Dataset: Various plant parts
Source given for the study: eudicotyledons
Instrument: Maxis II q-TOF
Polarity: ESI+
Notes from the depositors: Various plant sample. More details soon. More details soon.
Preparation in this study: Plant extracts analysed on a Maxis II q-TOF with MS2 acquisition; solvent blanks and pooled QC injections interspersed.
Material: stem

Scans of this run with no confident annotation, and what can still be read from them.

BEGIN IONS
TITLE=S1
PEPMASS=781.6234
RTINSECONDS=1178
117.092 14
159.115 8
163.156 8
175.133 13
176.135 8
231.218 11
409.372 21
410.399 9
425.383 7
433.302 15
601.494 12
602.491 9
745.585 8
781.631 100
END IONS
Small ions: 163.156 C6H19N4O+. No confident formula. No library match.

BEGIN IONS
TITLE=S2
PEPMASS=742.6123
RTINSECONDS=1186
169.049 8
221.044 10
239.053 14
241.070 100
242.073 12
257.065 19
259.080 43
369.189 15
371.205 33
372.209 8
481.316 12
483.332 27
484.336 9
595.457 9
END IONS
Candidate ion formulas, none certain: C42H84N3O5S+ 0.14. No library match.

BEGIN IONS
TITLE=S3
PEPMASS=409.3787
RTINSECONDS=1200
95.086 15 C7H11+
109.101 32 C8H13+
121.101 16 C9H13+
123.116 18 C9H15+
137.133 14 C10H17+
149.131 35 C11H17+
163.148 22 C12H19+
191.178 83 C14H23+
192.181 18
203.176 21
205.192 48 C15H25+
217.194 30 C16H25+
219.209 16 C16H27+
409.384 100 C30H49+ precursor
END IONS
Ion formula C30H49+; adduct and structure open. A better scan would help confirm this.
